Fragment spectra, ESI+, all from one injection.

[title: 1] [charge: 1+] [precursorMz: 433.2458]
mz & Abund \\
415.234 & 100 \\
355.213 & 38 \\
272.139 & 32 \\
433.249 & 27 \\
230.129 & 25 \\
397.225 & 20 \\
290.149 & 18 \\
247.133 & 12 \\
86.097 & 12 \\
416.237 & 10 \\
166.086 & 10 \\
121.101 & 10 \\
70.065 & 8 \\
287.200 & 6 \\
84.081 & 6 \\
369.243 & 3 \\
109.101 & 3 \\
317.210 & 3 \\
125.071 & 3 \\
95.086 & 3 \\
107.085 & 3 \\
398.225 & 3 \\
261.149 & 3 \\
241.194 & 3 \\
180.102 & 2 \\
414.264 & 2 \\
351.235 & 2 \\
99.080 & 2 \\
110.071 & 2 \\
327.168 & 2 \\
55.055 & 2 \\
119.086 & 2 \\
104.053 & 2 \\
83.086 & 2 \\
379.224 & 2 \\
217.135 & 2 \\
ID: Ion C22H33N4O5+, likely [M+H]+ of C22H32N4O5; structure open. Retention 3.2 min.
Fragment ions: 70.065 C4H8N+; 84.081 C5H10N+; 86.097 C5H12N+; 121.101 C9H13+; 166.086 C9H12NO2+; 230.129 C13H16N3O+; 247.133 C15H19O3+; 272.139 C15H18N3O2+; 355.213 C20H27N4O2+ loss of C2H6O3; 397.225 C22H29N4O3+ loss of 2 H2O; 415.234 C22H31N4O4+ loss of H2O; 433.249 precursor

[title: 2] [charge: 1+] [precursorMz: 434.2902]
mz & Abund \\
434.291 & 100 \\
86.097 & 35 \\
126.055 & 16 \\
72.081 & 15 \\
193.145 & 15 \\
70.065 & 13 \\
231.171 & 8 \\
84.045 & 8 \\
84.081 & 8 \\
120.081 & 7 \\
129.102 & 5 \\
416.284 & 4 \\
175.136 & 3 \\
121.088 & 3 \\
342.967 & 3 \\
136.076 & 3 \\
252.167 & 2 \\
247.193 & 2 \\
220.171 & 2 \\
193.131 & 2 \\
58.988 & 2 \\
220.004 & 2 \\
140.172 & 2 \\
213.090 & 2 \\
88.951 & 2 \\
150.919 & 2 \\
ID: Low-mass fragments fit 136.076 C8H10NO+, 126.055 C6H8NO2+, 120.081 C8H10N+, 86.097 C5H12N+, 84.081 C5H10N+, 84.045 C4H6NO+, 72.081 C4H10N+, 70.065 C4H8N+. Often a marker: 120.081 (phenylalanine immonium), 86.097 (leucine or isoleucine immonium), 84.081 (lysine or pipecolate immonium); isomers are possible. Retention 3.0 min.

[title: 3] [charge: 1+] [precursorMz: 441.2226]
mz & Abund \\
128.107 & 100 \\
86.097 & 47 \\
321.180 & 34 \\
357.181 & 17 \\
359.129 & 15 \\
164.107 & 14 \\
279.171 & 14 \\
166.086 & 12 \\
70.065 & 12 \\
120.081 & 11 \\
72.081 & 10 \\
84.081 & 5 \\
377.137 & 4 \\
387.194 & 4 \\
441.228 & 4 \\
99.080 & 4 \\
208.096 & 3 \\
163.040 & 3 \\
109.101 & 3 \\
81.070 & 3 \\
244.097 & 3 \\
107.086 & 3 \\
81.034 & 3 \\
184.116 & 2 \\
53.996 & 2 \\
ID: Ion C21H33N2O8+, likely [M+H]+ of C21H32N2O8; structure open. Likely class: Carboxylic acids and derivatives. Retention 3.2 min.
Fragment ions: 70.065 C4H8N+; 72.081 C4H10N+; 84.081 C5H10N+; 86.097 C5H12N+; 120.081 C8H10N+; 128.107 C7H14NO+; 164.107 C10H14NO+; 166.086 C9H12NO2+; 279.171 C15H23N2O3+; 321.180 C17H25N2O4+; 357.181 C20H25N2O4+ loss of CH8O4; 441.228 precursor
Candidates for C21H32N2O8 [M+H]+, with the chance of each: 11% CC(C)CC(NC1OC(CO)C(O)C(O)C1O)C(=O)NC(Cc1ccccc1)C(=O)O (in silico); 89% other

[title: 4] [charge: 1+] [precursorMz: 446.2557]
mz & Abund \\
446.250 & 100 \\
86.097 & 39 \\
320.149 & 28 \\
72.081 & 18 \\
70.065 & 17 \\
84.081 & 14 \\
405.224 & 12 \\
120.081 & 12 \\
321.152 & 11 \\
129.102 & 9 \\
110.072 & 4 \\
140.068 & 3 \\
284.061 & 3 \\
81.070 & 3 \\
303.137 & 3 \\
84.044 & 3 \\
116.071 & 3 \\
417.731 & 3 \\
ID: Low-mass fragments fit 129.102 C6H13N2O+, 120.081 C8H10N+, 116.071 C5H10NO2+, 110.072 C5H8N3+, 86.097 C5H12N+, 84.081 C5H10N+, 84.044 C4H6NO+, 81.070 C6H9+, 72.081 C4H10N+, 70.065 C4H8N+. Often a marker: 120.081 (phenylalanine immonium), 86.097 (leucine or isoleucine immonium), 84.081 (lysine or pipecolate immonium); isomers are possible. Tentative formulas, best first: C26H32N5O2+, score 0.21. Retention 3.0 min.

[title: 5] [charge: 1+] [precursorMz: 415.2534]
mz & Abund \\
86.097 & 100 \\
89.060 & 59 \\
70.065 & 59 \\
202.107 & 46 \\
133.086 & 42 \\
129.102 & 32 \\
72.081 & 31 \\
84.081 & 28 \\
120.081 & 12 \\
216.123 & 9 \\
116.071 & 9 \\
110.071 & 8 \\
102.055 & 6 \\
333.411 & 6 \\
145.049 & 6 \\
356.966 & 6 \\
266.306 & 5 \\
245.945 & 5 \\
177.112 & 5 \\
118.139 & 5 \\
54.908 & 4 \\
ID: Low-mass fragments fit 133.086 C6H13O3+, 129.102 C6H13N2O+, 120.081 C8H10N+, 116.071 C5H10NO2+, 110.071 C5H8N3+, 102.055 C4H8NO2+, 89.060 C4H9O2+, 86.097 C5H12N+, 84.081 C5H10N+, 72.081 C4H10N+, 70.065 C4H8N+. Often a marker: 133.086 (polyethylene glycol unit), 89.060 (polyethylene glycol unit), 86.097 (leucine or isoleucine immonium); isomers are possible. Retention 2.6 min.

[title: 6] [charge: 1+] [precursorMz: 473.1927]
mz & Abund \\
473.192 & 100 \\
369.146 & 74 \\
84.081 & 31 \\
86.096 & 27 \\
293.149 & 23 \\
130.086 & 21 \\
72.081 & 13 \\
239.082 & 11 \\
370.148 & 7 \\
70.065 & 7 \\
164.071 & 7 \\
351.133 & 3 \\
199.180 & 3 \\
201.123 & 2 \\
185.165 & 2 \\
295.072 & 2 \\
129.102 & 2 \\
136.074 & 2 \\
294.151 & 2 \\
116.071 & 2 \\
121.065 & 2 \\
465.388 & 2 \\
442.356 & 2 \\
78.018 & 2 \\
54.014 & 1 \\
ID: Low-mass fragments fit 130.086 C6H12NO2+, 86.096 C5H12N+, 84.081 C5H10N+, 72.081 C4H10N+, 70.065 C4H8N+. Often a marker: 86.096 (leucine or isoleucine immonium), 84.081 (lysine or pipecolate immonium); isomers are possible. Retention 3.1 min.

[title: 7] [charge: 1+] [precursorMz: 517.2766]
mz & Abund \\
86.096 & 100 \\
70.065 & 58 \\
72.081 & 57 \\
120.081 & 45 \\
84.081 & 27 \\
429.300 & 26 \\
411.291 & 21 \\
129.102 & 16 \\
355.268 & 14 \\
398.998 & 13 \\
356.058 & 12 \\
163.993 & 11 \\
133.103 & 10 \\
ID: Low-mass fragments fit 129.102 C6H13N2O+, 120.081 C8H10N+, 86.096 C5H12N+, 84.081 C5H10N+, 72.081 C4H10N+, 70.065 C4H8N+. Often a marker: 120.081 (phenylalanine immonium), 86.096 (leucine or isoleucine immonium), 84.081 (lysine or pipecolate immonium); isomers are possible. Retention 3.1 min.

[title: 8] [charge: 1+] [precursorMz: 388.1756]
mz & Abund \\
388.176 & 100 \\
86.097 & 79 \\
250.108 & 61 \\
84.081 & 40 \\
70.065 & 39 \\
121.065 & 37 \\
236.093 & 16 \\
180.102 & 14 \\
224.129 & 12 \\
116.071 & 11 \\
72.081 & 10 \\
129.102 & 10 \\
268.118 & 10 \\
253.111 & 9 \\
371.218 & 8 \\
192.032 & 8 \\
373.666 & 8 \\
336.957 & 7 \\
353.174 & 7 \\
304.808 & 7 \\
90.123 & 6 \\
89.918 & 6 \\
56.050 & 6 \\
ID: Ion formula probably C21H26NO6+. Retention 3.0 min.
Fragment ions: 56.050 C3H6N+; 70.065 C4H8N+; 72.081 C4H10N+; 84.081 C5H10N+; 86.097 C5H12N+; 116.071 C5H10NO2+; 121.065 C8H9O+; 180.102 C10H14NO2+; 224.129 C12H18NO3+; 250.108 C13H16NO4+; 253.111 C16H15NO2+•; 268.118 C13H18NO5+; 388.176 precursor

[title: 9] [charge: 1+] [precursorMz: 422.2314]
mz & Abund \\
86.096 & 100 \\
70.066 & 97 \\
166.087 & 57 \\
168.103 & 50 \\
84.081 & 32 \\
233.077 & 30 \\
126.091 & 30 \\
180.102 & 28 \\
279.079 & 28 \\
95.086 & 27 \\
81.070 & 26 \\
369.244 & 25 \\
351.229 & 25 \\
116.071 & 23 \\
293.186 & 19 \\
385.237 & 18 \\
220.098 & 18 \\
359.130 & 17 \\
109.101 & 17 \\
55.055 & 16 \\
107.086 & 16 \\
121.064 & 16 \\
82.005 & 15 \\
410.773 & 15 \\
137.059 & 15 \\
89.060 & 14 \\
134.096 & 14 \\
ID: Low-mass fragments fit 168.103 C9H14NO2+, 166.087 C9H12NO2+, 126.091 C7H12NO+, 116.071 C5H10NO2+, 109.101 C8H13+, 107.086 C8H11+, 95.086 C7H11+, 89.060 C4H9O2+, 86.096 C5H12N+, 84.081 C5H10N+, 81.070 C6H9+, 70.066 C4H8N+, 55.055 C4H7+. Often a marker: 86.096 (leucine or isoleucine immonium), 84.081 (lysine or pipecolate immonium), 70.066 (proline immonium); isomers are possible. Retention 3.2 min.

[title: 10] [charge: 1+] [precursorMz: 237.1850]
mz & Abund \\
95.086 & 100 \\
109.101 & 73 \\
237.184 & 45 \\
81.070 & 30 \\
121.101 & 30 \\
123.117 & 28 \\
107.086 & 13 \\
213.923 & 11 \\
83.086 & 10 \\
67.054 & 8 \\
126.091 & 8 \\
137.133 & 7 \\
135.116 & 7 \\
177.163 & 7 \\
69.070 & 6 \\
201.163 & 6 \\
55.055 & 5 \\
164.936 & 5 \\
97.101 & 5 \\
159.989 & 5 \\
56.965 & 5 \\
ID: Ion C15H25O2+, likely [M+H]+ of C15H24O2; structure open. Retention 3.2 min.
Fragment ions: 55.055 C4H7+; 67.054 C5H7+; 69.070 C5H9+; 81.070 C6H9+; 83.086 C6H11+; 95.086 C7H11+; 97.101 C7H13+; 107.086 C8H11+; 109.101 C8H13+; 121.101 C9H13+; 123.117 C9H15+; 135.116 C10H15+; 137.133 C10H17+; 177.163 C13H21+ loss of C2H4O2; 237.184 precursor

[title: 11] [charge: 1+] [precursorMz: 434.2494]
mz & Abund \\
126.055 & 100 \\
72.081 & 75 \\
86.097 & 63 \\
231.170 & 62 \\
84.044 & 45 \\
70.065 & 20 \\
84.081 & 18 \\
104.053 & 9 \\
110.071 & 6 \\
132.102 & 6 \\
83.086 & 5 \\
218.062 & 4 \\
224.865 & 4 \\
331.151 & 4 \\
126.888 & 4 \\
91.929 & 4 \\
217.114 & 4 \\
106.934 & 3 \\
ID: Ion C19H36N3O8+, likely [M+H]+ of C19H35N3O8; structure open. Retention 3.0 min.
Fragment ions: 70.065 C4H8N+; 72.081 C4H10N+; 83.086 C6H11+; 84.044 C4H6NO+; 84.081 C5H10N+; 86.097 C5H12N+; 110.071 C5H8N3+; 126.055 C6H8NO2+; 132.102 C6H14NO2+; 218.062 C3H12N3O8+; 231.170 C11H23N2O3+; 331.151 C14H23N2O7+

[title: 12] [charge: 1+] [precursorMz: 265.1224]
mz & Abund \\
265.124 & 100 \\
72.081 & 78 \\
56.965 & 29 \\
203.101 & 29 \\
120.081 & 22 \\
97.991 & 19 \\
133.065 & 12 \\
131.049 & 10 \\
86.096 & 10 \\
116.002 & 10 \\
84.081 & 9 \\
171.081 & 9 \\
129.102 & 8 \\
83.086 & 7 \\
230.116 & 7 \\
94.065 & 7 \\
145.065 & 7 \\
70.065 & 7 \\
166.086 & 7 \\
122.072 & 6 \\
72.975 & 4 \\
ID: Low-mass fragments fit 129.102 C6H13N2O+, 122.072 C6H8N3+, 120.081 C8H10N+, 94.065 C6H8N+, 86.096 C5H12N+, 84.081 C5H10N+, 83.086 C6H11+, 72.081 C4H10N+, 70.065 C4H8N+. Often a marker: 120.081 (phenylalanine immonium); isomers are possible. Retention 2.8 min.

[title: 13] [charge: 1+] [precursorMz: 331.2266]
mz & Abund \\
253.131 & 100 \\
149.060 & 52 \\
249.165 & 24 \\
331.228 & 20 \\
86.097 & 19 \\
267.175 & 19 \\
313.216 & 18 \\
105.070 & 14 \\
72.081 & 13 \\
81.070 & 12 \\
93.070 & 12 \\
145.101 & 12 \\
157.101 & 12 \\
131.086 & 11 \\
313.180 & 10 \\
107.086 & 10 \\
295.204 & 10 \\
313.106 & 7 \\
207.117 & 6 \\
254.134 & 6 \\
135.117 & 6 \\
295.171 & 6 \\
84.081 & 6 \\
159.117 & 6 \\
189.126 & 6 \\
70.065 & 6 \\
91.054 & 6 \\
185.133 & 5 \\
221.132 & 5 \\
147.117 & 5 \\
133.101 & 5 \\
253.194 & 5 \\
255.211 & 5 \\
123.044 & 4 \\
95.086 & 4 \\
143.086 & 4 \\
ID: Precursor loses H2O to 313.216. Low-mass fragments fit 159.117 C12H15+, 157.101 C12H13+, 145.101 C11H13+, 135.117 C10H15+, 131.086 C10H11+, 107.086 C8H11+, 105.070 C8H9+, 93.070 C7H9+, 91.054 C7H7+, 86.097 C5H12N+, 84.081 C5H10N+, 81.070 C6H9+, 72.081 C4H10N+, 70.065 C4H8N+. Often a marker: 86.097 (leucine or isoleucine immonium); isomers are possible. Retention 2.9 min.

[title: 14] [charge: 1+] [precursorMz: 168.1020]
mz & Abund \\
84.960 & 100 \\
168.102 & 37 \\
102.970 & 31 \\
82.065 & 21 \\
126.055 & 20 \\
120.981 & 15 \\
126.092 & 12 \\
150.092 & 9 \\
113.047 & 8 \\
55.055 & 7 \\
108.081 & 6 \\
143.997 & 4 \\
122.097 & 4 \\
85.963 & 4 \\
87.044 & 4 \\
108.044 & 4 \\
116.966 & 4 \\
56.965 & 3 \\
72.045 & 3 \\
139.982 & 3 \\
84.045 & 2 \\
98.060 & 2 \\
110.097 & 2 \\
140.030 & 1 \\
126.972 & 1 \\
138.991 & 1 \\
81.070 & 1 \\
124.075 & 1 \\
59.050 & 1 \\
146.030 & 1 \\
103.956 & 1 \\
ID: The ion is C9H14NO2+. Much of the strong signal is not assigned to this ion. Retention 2.5 min.

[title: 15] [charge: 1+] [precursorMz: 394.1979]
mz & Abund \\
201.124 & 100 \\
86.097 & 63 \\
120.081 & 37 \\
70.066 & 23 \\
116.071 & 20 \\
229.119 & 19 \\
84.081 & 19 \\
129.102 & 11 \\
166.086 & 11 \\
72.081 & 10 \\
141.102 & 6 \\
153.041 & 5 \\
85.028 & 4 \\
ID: [M+H]+ of C19H27N3O6; a weak lead is Asp-Leu-Phe, CC(C)CC(NC(=O)C(N)CC(=O)O)C(=O)NC(Cc1ccccc1)C(=O)O or something close to it. Retention 3.1 min.
Fragment ions: 70.066 C4H8N+; 72.081 C4H10N+; 84.081 C5H10N+; 85.028 C4H5O2+; 86.097 C5H12N+; 116.071 C5H10NO2+; 120.081 C8H10N+; 129.102 C6H13N2O+; 141.102 C7H13N2O+; 166.086 C9H12NO2+; 201.124 C9H17N2O3+; 229.119 C10H17N2O4+
Candidates for C19H27N3O6 [M+H]+, with the chance of each: 9% Leu-Asp-Phe, CC(C)CC(N)C(=O)NC(CC(=O)O)C(=O)NC(Cc1ccccc1)C(=O)O; 5% Asp-Leu-Phe, CC(C)CC(NC(=O)C(N)CC(=O)O)C(=O)NC(Cc1ccccc1)C(=O)O; 86% other

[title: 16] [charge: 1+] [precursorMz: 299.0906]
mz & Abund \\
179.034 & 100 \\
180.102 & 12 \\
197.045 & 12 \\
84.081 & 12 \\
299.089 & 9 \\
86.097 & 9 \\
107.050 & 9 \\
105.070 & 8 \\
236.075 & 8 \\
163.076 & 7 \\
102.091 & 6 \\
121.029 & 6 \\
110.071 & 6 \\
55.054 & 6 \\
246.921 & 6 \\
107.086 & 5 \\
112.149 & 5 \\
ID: Low-mass fragments fit 110.071 C5H8N3+, 107.086 C8H11+, 107.050 C7H7O+, 105.070 C8H9+, 102.091 C5H12NO+, 86.097 C5H12N+, 84.081 C5H10N+, 55.054 C4H7+. Tentative formulas, best first: C11H16N4O4P+, score 0.08. Retention 3.1 min.

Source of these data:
Species: Rattus norvegicus
Acquired on: maXis
Sample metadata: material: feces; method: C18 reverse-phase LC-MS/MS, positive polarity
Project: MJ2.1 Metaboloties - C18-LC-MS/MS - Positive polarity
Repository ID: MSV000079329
